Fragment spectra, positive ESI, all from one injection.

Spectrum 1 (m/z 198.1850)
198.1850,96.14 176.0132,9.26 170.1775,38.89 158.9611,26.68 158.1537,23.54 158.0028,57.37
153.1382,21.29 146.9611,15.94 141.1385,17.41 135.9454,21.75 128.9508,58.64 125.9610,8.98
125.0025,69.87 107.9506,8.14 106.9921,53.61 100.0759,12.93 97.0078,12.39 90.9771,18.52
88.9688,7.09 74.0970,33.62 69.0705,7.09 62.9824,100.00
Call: Tentative composition C12H24NO+. The call may need more than this one scan. Much of the strong signal is not assigned to this ion. tR 242 s.

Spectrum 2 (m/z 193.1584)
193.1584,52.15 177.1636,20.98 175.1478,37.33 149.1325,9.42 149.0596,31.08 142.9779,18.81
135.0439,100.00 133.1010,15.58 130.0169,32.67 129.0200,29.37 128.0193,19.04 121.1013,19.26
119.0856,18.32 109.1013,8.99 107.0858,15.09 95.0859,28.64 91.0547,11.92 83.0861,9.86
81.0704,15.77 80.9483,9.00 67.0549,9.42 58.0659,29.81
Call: Tentative composition C13H21O+. Much of the strong signal is not assigned to this ion. tR 243 s.

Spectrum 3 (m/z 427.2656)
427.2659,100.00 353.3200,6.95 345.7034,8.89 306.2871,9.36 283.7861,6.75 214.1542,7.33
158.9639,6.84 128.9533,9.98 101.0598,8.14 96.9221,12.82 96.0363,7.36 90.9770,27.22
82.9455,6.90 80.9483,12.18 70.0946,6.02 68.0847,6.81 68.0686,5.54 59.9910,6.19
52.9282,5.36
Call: Composition C21H40NaO7+; not identified further. This ion alone may not settle the call. tR 245 s.

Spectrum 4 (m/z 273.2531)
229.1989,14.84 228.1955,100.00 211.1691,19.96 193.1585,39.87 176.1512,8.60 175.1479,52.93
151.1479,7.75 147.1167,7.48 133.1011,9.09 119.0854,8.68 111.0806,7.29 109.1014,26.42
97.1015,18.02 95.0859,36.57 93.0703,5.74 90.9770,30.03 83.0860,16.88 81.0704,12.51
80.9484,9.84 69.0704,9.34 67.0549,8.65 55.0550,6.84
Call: Mass differences fit C2H7N to 228.1955. Fragments with one fitting formula: 151.1479 C11H19+, 97.1015 C7H13+, 83.0860 C6H11+. Candidate ion formulas, none certain: C15H33N2O2+ (score 0.23, explains 51%). tR 246 s.

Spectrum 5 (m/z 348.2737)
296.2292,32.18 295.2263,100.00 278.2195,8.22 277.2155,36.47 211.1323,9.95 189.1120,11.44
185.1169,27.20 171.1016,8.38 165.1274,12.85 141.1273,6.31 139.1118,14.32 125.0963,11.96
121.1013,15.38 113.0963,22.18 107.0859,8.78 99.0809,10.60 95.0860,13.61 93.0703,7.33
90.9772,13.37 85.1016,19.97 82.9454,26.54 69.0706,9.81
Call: Tentatively the lipid FA 18:1;O3 (C18H34O5, [M+NH4]+). tR 246 s.
Annotated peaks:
- 295.2263 C18H31O3+ loss of 2 H2O + NH3
- 277.2155 C18H29O2+ loss of H9NO3
- 189.1120 C9H17O4+
- 185.1169 C10H17O3+
- 171.1016 C9H15O3+
- 165.1274 C11H17O+
- 141.1273 C9H17O+
- 139.1118 C9H15O+
- 125.0963 C8H13O+
- 121.1013 C9H13+
- 113.0963 C7H13O+
- 107.0859 C8H11+
- 99.0809 C6H11O+
- 95.0860 C7H11+
- 93.0703 C7H9+
- 85.1016 C6H13+
- 69.0706 C5H9+

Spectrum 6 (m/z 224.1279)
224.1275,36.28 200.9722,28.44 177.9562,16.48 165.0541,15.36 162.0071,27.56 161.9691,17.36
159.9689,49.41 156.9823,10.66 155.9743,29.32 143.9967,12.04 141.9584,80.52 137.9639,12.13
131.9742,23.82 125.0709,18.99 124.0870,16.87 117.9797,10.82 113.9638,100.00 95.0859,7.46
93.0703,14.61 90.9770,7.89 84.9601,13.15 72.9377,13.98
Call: Tentative composition C12H18NO3+. This scan alone may not settle the call. Much of the strong signal is not assigned to this ion. tR 247 s.

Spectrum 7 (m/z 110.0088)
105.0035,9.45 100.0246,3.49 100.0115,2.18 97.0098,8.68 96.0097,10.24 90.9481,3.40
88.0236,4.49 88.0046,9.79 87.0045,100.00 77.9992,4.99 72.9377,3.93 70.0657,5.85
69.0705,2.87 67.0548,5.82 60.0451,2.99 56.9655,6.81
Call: Reads as magnesium adduct ion (MgC3H4NO2+). tR 247 s.

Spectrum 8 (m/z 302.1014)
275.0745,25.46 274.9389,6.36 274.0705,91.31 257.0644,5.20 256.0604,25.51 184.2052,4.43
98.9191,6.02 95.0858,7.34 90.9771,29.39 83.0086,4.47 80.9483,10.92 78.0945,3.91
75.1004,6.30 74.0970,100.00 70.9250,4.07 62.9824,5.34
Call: Tentative composition C16H16NO5+. tR 248 s.

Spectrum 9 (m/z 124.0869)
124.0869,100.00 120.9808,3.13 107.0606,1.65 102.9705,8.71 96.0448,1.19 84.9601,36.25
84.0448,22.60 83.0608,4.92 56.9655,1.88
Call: Tentative composition C6H10N3+. The call may need more than this one scan. tR 249 s.

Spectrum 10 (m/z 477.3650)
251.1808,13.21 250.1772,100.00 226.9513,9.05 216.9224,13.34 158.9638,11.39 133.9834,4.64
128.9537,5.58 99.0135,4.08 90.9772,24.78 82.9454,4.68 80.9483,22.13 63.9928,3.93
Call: Tentatively 13-aminotridec-8-enoic acid, NCCCCC=CCCCCCCC(=O)O or a related isomer (C13H25NO2, [2M+Na]+). Likely class: Fatty Acyls. This ion alone may not settle the call. tR 249 s.
Annotated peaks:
- 250.1772 C13H25NNaO2+

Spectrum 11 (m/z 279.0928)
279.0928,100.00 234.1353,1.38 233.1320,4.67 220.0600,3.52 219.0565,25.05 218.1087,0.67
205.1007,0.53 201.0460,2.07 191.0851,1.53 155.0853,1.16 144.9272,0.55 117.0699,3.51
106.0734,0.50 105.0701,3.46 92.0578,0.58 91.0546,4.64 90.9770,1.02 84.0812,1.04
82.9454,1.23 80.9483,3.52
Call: Tentative composition C18H16OP+. tR 250 s.

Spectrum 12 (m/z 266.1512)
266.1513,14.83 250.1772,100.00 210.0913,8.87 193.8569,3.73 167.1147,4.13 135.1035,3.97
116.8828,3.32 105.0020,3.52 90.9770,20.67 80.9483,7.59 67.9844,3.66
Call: Composition C13H25KNO2+; not identified further. This ion alone may not settle the call. Much of the strong signal is not assigned to this ion. tR 250 s.

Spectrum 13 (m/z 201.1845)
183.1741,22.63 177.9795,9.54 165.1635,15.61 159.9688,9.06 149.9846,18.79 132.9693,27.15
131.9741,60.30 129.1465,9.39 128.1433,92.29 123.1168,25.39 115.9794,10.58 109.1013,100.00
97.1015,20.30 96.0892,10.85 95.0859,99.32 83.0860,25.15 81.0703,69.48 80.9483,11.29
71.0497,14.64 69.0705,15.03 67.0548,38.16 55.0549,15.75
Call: Ion C12H25O2+, likely [M+H]+ of C12H24O2; structure open. tR 250 s.
Annotated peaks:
- 183.1741 C12H23O+ loss of H2O
- 165.1635 C12H21+ loss of 2 H2O
- 123.1168 C9H15+ loss of C3H10O2
- 109.1013 C8H13+ loss of C4H12O2
- 97.1015 C7H13+
- 95.0859 C7H11+
- 83.0860 C6H11+
- 81.0703 C6H9+
- 71.0497 C4H7O+
- 69.0705 C5H9+
- 67.0548 C5H7+
- 55.0549 C4H7+
Ranked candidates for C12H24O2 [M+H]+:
- dodec-6-ene-1,12-diol, OCCCCCC=CCCCCCO: 13%
- something else: 87%

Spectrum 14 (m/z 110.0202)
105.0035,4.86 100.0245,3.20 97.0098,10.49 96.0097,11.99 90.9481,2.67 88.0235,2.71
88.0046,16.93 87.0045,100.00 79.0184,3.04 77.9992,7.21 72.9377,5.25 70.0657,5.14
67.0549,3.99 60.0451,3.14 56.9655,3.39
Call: Reads as magnesium adduct ion (MgC2H4N3O+). This scan alone may not settle the call. tR 251 s.

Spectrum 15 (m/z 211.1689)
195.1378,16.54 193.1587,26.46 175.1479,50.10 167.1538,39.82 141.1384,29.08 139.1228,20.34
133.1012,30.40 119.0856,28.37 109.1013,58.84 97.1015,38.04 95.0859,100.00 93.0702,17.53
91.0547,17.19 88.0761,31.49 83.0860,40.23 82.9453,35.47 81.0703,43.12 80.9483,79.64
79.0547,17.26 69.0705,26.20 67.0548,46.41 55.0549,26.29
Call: Tentatively the lipid FA 13:1;O (C13H24O3, [M+H-H2O]+). tR 251 s.
Annotated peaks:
- 195.1378 C12H19O2+ loss of CH4
- 193.1587 C13H21O+ loss of H2O
- 175.1479 C13H19+ loss of 2 H2O
- 133.1012 C10H13+ loss of C3H10O2
- 109.1013 C8H13+
- 97.1015 C7H13+
- 95.0859 C7H11+
- 93.0702 C7H9+
- 91.0547 C7H7+
- 83.0860 C6H11+
- 81.0703 C6H9+
- 79.0547 C6H7+
- 69.0705 C5H9+
- 67.0548 C5H7+
- 55.0549 C4H7+

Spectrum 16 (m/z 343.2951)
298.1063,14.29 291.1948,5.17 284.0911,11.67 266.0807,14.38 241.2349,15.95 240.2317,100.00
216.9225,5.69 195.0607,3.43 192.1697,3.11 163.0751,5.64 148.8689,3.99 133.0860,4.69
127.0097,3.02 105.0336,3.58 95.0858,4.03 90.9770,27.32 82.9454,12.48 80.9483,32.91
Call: Composition C19H39N2O3+; not identified further. Much of the strong signal is not assigned to this ion. tR 254 s.

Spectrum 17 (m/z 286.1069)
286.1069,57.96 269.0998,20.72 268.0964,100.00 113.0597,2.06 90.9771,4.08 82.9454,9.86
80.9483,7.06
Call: Likely Coumarin 343, O=C(O)c1cc2cc3c4c(c2oc1=O)CCCN4CCC3 (C16H15NO4, [M+H]+). tR 256 s.
Annotated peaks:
- 286.1069 C16H16NO4+ (precursor)
- 268.0964 C16H14NO3+ loss of H2O
Ranked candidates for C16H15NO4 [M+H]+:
- Coumarin 343, O=C(O)c1cc2cc3c4c(c2oc1=O)CCCN4CCC3: 74%
- something else: 26%

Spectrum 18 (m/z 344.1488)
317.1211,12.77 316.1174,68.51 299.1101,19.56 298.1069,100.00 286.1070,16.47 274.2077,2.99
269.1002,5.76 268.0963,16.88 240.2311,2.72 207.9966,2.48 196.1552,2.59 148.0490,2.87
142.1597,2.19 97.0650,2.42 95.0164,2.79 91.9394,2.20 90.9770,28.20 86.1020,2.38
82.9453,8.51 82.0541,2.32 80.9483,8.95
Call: Ion C19H22NO5+, likely [M+H]+ of C19H21NO5; structure open. tR 257 s.
Annotated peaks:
- 316.1174 C17H18NO5+ loss of C2H4
- 298.1069 C17H16NO4+ loss of C2H6O
- 286.1070 C16H16NO4+ loss of C3H6O
- 268.0963 C16H14NO3+ loss of C3H8O2

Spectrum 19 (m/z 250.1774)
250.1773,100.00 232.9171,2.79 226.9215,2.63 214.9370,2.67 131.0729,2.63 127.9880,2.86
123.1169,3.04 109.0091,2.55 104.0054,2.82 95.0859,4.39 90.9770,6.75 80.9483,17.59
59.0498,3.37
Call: Composition C13H25NNaO2+; not identified further. This ion alone may not settle the call. tR 257 s.

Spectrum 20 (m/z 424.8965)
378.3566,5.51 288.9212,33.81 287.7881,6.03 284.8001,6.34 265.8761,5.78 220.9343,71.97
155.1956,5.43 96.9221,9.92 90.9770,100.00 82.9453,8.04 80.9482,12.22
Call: Reads as inorganic or metal-containing ion. This scan alone may not settle the call. tR 258 s.

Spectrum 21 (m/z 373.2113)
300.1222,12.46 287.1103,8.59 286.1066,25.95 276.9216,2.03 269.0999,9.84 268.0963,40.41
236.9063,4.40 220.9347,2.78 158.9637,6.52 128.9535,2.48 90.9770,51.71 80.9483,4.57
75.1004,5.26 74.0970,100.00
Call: Tentative composition C21H29N2O4+. This ion alone may not settle the call. tR 259 s.
Annotated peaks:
- 286.1066 C16H16NO4+ loss of C5H13N
- 74.0970 C4H12N+

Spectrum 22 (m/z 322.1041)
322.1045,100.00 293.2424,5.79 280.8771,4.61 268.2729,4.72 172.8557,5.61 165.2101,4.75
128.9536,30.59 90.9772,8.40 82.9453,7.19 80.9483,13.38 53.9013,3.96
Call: Composition C17H17NNaO4+; not identified further. This ion alone may not settle the call. tR 259 s.

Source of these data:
MS platform: Q Exactive
Run type: pooled QC
Study: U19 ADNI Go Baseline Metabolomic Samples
